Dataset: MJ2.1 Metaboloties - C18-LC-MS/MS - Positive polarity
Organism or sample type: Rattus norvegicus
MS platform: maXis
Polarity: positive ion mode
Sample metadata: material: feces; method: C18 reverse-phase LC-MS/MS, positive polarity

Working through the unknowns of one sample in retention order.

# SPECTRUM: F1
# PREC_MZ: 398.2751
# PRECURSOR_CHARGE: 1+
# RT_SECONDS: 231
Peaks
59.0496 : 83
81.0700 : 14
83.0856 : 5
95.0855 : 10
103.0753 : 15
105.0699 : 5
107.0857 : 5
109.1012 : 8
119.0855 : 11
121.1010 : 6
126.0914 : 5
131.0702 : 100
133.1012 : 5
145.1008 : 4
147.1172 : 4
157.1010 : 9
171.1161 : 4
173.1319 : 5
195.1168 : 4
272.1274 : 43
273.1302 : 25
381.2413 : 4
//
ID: Small ions: 173.1319 C13H17+, 157.1010 C12H13+, 133.1012 C10H13+, 121.1010 C9H13+, 119.0855 C9H11+, 109.1012 C8H13+, 107.0857 C8H11+, 95.0855 C7H11+, 81.0700 C6H9+, 59.0496 C3H7O+. Formula: undetermined. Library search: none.

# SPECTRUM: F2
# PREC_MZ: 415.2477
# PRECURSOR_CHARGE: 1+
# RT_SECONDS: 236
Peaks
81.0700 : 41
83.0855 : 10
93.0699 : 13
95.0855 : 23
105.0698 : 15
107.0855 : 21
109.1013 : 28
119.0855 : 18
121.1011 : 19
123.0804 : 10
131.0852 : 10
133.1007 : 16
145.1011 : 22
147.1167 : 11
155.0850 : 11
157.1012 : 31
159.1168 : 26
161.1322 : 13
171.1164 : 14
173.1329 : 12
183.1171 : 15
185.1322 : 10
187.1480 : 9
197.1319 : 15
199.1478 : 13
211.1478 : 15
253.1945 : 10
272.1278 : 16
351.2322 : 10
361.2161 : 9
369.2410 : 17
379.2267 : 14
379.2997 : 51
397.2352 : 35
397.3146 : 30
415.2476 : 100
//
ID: The ion is C25H35O5+. Estimated probability 0.98.
Peaks: 415.2476 = C25H35O5+ precursor | 397.2352 = C25H33O4+ (loss of H2O) | 379.2267 = C25H31O3+ (loss of 2 H2O) | 369.2410 = C24H33O3+ (loss of CH2O2) | 361.2161 = C25H29O2+ (loss of 3 H2O) | 351.2322 = C24H31O2+ (loss of CH2O2 + H2O) | 253.1945 = C19H25+ | 211.1478 = C16H19+ | 199.1478 = C15H19+ | 197.1319 = C15H17+ | 187.1480 = C14H19+ | 185.1322 = C14H17+ | 183.1171 = C14H15+ | 173.1329 = C13H17+ | 171.1164 = C13H15+ | 161.1322 = C12H17+ | 159.1168 = C12H15+ | 157.1012 = C12H13+ | 155.0850 = C12H11+ | 147.1167 = C11H15+ | 145.1011 = C11H13+ | 133.1007 = C10H13+ | 131.0852 = C10H11+ | 123.0804 = C8H11O+ | 121.1011 = C9H13+ | 119.0855 = C9H11+ | 109.1013 = C8H13+ | 107.0855 = C8H11+ | 105.0698 = C8H9+ | 95.0855 = C7H11+ | 93.0699 = C7H9+ | 83.0855 = C6H11+ | 81.0700 = C6H9+

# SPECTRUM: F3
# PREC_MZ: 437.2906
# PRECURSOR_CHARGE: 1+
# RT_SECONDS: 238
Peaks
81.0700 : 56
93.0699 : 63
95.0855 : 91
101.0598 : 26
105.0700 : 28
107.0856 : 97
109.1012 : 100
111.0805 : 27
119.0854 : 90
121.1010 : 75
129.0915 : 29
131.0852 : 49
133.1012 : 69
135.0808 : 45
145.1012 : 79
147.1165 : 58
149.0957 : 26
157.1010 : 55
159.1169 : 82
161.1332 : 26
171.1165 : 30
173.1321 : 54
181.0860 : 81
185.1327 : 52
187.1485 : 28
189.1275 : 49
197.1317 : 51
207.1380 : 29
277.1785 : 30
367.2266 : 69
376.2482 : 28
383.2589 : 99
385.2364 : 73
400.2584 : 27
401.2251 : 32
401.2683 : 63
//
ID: Ion formula probably C25H41O6+. Estimated probability 0.86.
Peaks: 401.2683 = C25H37O4+ (loss of 2 H2O) | 385.2364 = C24H33O4+ (loss of CH8O2) | 383.2589 = C25H35O3+ (loss of 3 H2O) | 367.2266 = C24H31O3+ (loss of CH10O3) | 277.1785 = C17H25O3+ | 207.1380 = C13H19O2+ | 197.1317 = C15H17+ | 189.1275 = C13H17O+ | 187.1485 = C14H19+ | 185.1327 = C14H17+ | 181.0860 = C10H13O3+ | 173.1321 = C13H17+ | 171.1165 = C13H15+ | 161.1332 = C12H17+ | 159.1169 = C12H15+ | 157.1010 = C12H13+ | 149.0957 = C10H13O+ | 147.1165 = C11H15+ | 145.1012 = C11H13+ | 135.0808 = C9H11O+ | 133.1012 = C10H13+ | 131.0852 = C10H11+ | 129.0915 = C7H13O2+ | 121.1010 = C9H13+ | 119.0854 = C9H11+ | 111.0805 = C7H11O+ | 109.1012 = C8H13+ | 107.0856 = C8H11+ | 105.0700 = C8H9+ | 101.0598 = C5H9O2+ | 95.0855 = C7H11+ | 93.0699 = C7H9+ | 81.0700 = C6H9+

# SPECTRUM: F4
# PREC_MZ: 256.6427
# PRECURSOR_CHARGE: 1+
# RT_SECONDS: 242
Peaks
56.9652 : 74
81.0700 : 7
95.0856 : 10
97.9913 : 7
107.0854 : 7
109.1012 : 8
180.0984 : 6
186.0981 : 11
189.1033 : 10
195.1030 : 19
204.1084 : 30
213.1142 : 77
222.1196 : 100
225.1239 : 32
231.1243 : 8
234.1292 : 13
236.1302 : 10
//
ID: Formula: undetermined. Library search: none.

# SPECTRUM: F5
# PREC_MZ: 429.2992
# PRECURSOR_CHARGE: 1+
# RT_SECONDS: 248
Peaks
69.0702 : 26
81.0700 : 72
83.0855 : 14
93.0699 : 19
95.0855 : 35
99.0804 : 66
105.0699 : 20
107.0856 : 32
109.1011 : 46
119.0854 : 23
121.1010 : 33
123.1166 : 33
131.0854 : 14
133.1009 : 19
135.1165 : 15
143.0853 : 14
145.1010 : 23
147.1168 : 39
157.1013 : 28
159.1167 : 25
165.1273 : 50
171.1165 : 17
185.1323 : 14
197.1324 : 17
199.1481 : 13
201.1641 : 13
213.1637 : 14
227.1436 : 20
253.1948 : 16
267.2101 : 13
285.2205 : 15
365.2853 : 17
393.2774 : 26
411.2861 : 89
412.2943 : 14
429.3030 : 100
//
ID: Losses from the precursor: 2 H2O to 393.2774. Small ions: 171.1165 C13H15+, 159.1167 C12H15+, 157.1013 C12H13+, 147.1168 C11H15+, 145.1010 C11H13+, 143.0853 C11H11+, 135.1165 C10H15+, 133.1009 C10H13+, 131.0854 C10H11+, 123.1166 C9H15+, 121.1010 C9H13+, 119.0854 C9H11+, 109.1011 C8H13+, 107.0856 C8H11+, 105.0699 C8H9+, 95.0855 C7H11+, 93.0699 C7H9+, 83.0855 C6H11+, 81.0700 C6H9+, 69.0702 C5H9+. Formula: undetermined. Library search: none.

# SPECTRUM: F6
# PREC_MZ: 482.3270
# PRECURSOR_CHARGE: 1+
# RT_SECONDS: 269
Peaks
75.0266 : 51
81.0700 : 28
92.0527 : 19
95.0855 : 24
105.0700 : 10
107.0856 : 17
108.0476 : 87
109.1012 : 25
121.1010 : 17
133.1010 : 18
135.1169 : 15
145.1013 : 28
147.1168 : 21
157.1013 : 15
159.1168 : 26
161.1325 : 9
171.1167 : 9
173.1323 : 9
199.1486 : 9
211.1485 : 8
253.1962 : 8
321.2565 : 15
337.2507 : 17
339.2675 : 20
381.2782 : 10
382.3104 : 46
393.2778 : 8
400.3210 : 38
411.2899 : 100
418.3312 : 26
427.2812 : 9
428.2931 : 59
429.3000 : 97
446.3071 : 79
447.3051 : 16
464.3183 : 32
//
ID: C27H48NO4S+; most likely C27H47NO4S as [M+H]+. No structure assigned. Likely class: Steroids and steroid derivatives. Estimated probability 0.88.
Candidates for C27H47NO4S [M+H]+, with the chance of each: CC(CCC(=O)NCCS(C)=O)C1CCC2C3C(O)CC4CC(O)CCC4(C)C3CCC12C 0.10 | CC(CCC(=O)NCCS(C)=O)C1CCC2C3CCC4CC(O)CCC4(C)C3CC(O)C12C 0.08 | CSCCNC(=O)CCC(C)C1CCC2C3C(O)CC4CC(O)CCC4(C)C3CC(O)C12C 0.05 | CSCCNC(=O)CCC(C)C1CCC2C3C(O)C(O)C4CC(O)CCC4(C)C3CCC12C 0.03 | CC(CCC(=O)NCCS(C)=O)C1CCC2C3CC(O)C4CC(O)CCC4(C)C3CCC12C (in silico) 0.03 | none of these 0.71
Peaks: 464.3183 = C27H46NO3S+ (loss of H2O) | 446.3071 = C27H44NO2S+ (loss of 2 H2O) | 418.3312 = C26H44NO3+ (loss of CH4OS) | 400.3210 = C26H42NO2+ (loss of CH6O2S) | 382.3104 = C26H40NO+ | 381.2782 = C26H37O2+ | 339.2675 = C24H35O+ | 337.2507 = C24H33O+ | 321.2565 = C24H33+ | 253.1962 = C19H25+ | 211.1485 = C16H19+ | 199.1486 = C15H19+ | 173.1323 = C13H17+ | 171.1167 = C13H15+ | 161.1325 = C12H17+ | 159.1168 = C12H15+ | 157.1013 = C12H13+ | 147.1168 = C11H15+ | 145.1013 = C11H13+ | 135.1169 = C10H15+ | 133.1010 = C10H13+ | 121.1010 = C9H13+ | 109.1012 = C8H13+ | 108.0476 = C3H10NOS+ | 107.0856 = C8H11+ | 105.0700 = C8H9+ | 95.0855 = C7H11+ | 92.0527 = C3H10NS+ | 81.0700 = C6H9+ | 75.0266 = C3H7S+

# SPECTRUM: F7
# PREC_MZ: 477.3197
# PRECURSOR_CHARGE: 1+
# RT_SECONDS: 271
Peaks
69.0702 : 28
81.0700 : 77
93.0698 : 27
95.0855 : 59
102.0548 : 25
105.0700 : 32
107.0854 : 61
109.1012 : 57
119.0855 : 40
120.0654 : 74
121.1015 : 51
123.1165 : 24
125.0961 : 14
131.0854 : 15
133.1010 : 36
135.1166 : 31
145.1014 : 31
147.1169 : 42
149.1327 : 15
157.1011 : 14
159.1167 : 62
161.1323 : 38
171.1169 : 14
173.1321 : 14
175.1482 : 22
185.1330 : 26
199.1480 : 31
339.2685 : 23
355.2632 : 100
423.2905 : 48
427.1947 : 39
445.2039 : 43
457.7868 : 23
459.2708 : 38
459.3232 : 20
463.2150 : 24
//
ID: Ion formula probably C28H45O6+. Estimated probability 0.80.
Peaks: 423.2905 = C28H39O3+ (loss of 3 H2O) | 355.2632 = C24H35O2+ | 339.2685 = C24H35O+ | 199.1480 = C15H19+ | 185.1330 = C14H17+ | 175.1482 = C13H19+ | 173.1321 = C13H17+ | 171.1169 = C13H15+ | 161.1323 = C12H17+ | 159.1167 = C12H15+ | 157.1011 = C12H13+ | 149.1327 = C11H17+ | 147.1169 = C11H15+ | 145.1014 = C11H13+ | 135.1166 = C10H15+ | 133.1010 = C10H13+ | 131.0854 = C10H11+ | 125.0961 = C8H13O+ | 123.1165 = C9H15+ | 121.1015 = C9H13+ | 119.0855 = C9H11+ | 109.1012 = C8H13+ | 107.0854 = C8H11+ | 105.0700 = C8H9+ | 95.0855 = C7H11+ | 93.0698 = C7H9+ | 81.0700 = C6H9+ | 69.0702 = C5H9+

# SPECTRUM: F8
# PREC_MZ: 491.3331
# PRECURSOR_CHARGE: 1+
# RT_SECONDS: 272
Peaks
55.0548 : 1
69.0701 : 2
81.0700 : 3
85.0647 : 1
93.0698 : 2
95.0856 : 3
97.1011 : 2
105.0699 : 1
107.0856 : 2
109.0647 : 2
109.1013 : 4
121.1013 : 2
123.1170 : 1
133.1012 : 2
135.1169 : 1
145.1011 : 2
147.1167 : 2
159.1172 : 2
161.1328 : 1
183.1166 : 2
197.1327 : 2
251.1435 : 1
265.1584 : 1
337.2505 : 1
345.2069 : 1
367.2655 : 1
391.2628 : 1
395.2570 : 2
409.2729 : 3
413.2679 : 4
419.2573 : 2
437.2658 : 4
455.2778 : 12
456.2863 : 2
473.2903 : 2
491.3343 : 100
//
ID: C27H48NaO6+; most likely C27H48O6 as [M+Na]+. No structure assigned. Another ion of the same compound would help confirm this. Estimated probability 0.75.
Peaks: 491.3343 = C27H48NaO6+ precursor | 265.1584 = C19H21O+ | 251.1435 = C18H19O+ | 197.1327 = C15H17+ | 183.1166 = C14H15+ | 161.1328 = C12H17+ | 159.1172 = C12H15+ | 147.1167 = C11H15+ | 145.1011 = C11H13+ | 135.1169 = C10H15+ | 133.1012 = C10H13+ | 123.1170 = C9H15+ | 121.1013 = C9H13+ | 109.1013 = C8H13+ | 109.0647 = C7H9O+ | 107.0856 = C8H11+ | 105.0699 = C8H9+ | 97.1011 = C7H13+ | 95.0856 = C7H11+ | 93.0698 = C7H9+ | 85.0647 = C5H9O+ | 81.0700 = C6H9+ | 69.0701 = C5H9+ | 55.0548 = C4H7+

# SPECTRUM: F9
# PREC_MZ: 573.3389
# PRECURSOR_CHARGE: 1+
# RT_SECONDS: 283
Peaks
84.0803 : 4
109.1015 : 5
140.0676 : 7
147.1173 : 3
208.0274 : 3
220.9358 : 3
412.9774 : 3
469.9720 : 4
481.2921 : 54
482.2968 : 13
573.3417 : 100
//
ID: Small ions: 147.1173 C11H15+, 109.1015 C8H13+, 84.0803 C5H10N+. Formula: undetermined. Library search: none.

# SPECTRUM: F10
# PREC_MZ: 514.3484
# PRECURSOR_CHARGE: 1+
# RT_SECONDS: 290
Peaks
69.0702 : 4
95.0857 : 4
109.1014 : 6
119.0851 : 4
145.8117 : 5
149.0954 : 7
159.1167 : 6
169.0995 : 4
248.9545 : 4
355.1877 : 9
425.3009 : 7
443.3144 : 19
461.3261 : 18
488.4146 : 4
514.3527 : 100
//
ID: Ion formula probably C29H49NNaO5+. Another ion of the same compound would help confirm this. Estimated probability 0.76.
Peaks: 514.3527 = C29H49NNaO5+ precursor | 425.3009 = C26H42NaO3+ (loss of C3H7NO2) | 355.1877 = C20H28NaO4+ | 159.1167 = C12H15+ | 149.0954 = C10H13O+ | 119.0851 = C9H11+ | 109.1014 = C8H13+ | 95.0857 = C7H11+ | 69.0702 = C5H9+

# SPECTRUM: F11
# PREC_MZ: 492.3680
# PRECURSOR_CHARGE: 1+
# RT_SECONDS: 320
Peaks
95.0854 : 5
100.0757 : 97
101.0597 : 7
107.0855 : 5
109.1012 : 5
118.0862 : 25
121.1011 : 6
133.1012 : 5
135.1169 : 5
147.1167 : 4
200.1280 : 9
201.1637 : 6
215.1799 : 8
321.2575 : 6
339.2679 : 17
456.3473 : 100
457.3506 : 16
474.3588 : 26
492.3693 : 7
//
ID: [M+H]+ of C29H49NO5; probably Val-DCA, CC(C)C(NC(=O)CCC(C)C1CCC2C3CCC4CC(O)CCC4(C)C3CC(O)C12C)C(=O)O or a near isomer. Estimated probability 0.72.
Peaks: 492.3693 = C29H50NO5+ precursor | 474.3588 = C29H48NO4+ (loss of H2O) | 456.3473 = C29H46NO3+ (loss of 2 H2O) | 215.1799 = C16H23+ | 201.1637 = C15H21+ | 200.1280 = C10H18NO3+ | 147.1167 = C11H15+ | 135.1169 = C10H15+ | 133.1012 = C10H13+ | 121.1011 = C9H13+ | 118.0862 = C5H12NO2+ | 109.1012 = C8H13+ | 107.0855 = C8H11+ | 101.0597 = C5H9O2+ | 100.0757 = C5H10NO+ | 95.0854 = C7H11+

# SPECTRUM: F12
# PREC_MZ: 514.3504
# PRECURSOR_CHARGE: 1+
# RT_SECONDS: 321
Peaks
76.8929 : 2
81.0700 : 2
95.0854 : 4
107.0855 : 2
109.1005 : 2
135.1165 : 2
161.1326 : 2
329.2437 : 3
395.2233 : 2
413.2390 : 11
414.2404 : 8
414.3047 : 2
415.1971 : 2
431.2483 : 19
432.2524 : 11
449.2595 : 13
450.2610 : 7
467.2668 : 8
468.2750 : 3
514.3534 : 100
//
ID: Small ions: 161.1326 C12H17+, 135.1165 C10H15+, 109.1005 C8H13+, 107.0855 C8H11+, 95.0854 C7H11+, 81.0700 C6H9+. Formula: undetermined. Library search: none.

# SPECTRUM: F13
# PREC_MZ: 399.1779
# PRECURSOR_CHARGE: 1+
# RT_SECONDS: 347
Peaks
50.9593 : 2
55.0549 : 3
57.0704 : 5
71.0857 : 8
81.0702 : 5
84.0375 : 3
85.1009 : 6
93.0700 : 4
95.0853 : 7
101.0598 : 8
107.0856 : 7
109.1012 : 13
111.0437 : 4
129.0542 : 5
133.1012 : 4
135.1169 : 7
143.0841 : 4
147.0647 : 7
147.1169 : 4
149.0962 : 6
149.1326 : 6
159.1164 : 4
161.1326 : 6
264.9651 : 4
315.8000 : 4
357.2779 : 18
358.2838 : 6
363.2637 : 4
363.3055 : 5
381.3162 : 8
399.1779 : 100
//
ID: Small ions: 161.1326 C12H17+, 159.1164 C12H15+, 149.1326 C11H17+, 149.0962 C10H13O+, 147.1169 C11H15+, 135.1169 C10H15+, 133.1012 C10H13+, 109.1012 C8H13+, 107.0856 C8H11+, 101.0598 C5H9O2+, 95.0853 C7H11+, 93.0700 C7H9+, 85.1009 C6H13+, 81.0702 C6H9+, 71.0857 C5H11+, 57.0704 C4H9+, 55.0549 C4H7+. Formula: undetermined. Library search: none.

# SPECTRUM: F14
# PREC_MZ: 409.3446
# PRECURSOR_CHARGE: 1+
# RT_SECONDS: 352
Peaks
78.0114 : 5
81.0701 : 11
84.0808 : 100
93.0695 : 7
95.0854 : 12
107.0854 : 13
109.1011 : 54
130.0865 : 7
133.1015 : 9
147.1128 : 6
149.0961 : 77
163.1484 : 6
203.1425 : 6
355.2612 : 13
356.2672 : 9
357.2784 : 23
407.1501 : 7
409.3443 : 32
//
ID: Tentatively the lipid FA 18:2 amide of lysine (C24H44N2O3, [M+H]+). Estimated probability 0.55.
Peaks: 409.3443 = C24H45N2O3+ precursor | 203.1425 = C14H19O+ | 163.1484 = C12H19+ | 149.0961 = C10H13O+ | 147.1128 = C6H15N2O2+ | 133.1015 = C10H13+ | 130.0865 = C6H12NO2+ | 109.1011 = C8H13+ | 107.0854 = C8H11+ | 95.0854 = C7H11+ | 93.0695 = C7H9+ | 84.0808 = C5H10N+ | 81.0701 = C6H9+

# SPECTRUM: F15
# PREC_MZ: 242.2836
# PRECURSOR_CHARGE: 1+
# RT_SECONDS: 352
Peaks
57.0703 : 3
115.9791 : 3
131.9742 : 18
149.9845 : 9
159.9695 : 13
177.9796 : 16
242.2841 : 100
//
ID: The ion is C16H36N+.
